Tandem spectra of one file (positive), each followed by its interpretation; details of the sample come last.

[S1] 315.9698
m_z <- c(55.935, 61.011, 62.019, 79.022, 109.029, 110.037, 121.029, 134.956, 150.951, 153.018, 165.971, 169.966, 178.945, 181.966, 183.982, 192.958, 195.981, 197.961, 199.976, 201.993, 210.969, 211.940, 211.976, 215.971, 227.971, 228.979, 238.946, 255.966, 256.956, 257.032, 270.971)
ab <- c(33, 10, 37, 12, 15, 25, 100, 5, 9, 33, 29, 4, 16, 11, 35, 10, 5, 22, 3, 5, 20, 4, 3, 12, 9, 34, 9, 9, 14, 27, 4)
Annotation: Reads as inorganic or metal-containing ion. Estimated probability 0.65. It comes off at 81 s.

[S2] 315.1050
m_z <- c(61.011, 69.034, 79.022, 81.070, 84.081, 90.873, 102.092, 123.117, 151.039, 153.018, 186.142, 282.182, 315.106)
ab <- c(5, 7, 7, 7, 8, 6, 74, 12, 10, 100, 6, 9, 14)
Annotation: Fragments with one fitting formula: 102.092 C5H12NO+, 84.081 C5H10N+, 81.070 C6H9+, 69.034 C4H5O+. Formula: undetermined. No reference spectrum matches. It comes off at 91 s.

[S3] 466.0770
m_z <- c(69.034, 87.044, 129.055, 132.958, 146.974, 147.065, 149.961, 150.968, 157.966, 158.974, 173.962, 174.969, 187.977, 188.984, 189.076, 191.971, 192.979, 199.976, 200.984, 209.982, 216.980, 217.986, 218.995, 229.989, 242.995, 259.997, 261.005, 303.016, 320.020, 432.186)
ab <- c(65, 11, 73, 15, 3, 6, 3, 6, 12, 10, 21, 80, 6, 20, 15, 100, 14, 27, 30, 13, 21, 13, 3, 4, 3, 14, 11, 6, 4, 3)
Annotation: Reads as inorganic or metal-containing ion. Estimated probability 0.80. It comes off at 58 s.

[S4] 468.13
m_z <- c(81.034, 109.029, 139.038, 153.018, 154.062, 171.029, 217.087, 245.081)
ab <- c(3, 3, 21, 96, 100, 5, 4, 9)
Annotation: Formula: undetermined. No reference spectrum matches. It comes off at 104 s.

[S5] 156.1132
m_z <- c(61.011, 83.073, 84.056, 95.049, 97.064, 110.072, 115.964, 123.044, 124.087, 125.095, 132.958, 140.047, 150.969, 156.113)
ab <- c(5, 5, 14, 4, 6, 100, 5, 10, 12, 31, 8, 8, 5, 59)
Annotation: Fragments with one fitting formula: 124.087 C6H10N3+, 110.072 C5H8N3+. Formula: undetermined. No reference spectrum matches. It comes off at 76 s.

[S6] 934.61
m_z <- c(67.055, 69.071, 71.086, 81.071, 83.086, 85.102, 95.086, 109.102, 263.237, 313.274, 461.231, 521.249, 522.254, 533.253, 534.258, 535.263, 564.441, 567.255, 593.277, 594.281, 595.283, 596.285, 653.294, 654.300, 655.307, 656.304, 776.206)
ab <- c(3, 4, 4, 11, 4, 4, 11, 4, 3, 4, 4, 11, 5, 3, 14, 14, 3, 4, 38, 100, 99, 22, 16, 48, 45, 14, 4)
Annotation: Fragments with one fitting formula: 95.086 C7H11+, 81.071 C6H9+. Formula: undetermined. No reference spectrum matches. It comes off at 50 s.

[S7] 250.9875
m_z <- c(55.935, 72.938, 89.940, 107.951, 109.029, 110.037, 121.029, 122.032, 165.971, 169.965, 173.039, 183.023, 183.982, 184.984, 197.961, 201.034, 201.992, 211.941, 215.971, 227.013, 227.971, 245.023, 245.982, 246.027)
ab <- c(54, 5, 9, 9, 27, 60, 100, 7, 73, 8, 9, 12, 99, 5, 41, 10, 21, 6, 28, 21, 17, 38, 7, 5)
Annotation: Reads as inorganic or metal-containing ion. Estimated probability 0.80. It comes off at 80 s.

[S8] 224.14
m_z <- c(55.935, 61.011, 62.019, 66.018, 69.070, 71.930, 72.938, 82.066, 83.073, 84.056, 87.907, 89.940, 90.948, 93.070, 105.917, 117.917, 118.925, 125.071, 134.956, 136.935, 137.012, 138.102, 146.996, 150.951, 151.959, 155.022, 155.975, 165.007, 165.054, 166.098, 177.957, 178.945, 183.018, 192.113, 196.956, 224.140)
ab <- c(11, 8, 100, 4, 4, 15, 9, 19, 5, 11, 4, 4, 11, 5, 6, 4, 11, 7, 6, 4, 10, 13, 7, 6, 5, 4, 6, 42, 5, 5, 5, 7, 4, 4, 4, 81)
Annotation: Fragments with one fitting formula: 166.098 C8H12N3O+, 138.102 C7H12N3+, 84.056 C3H6N3+, 82.066 C5H8N+. Formula: undetermined. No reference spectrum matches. It comes off at 89 s.

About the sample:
Sample origin: Euphorbiaceae
Instrument: Q-Exactive Plus
Study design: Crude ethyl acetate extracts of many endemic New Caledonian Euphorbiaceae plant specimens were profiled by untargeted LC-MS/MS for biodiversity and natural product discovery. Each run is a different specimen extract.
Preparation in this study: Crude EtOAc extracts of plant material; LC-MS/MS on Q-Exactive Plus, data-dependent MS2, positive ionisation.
Sample: setting: New Caledonia; extract: ethyl acetate; material: plant crude extract; method: Q-Exactive Plus, ddMS2, positive mode
Dataset: New Caledonian Euphorbiaceae part2
Repository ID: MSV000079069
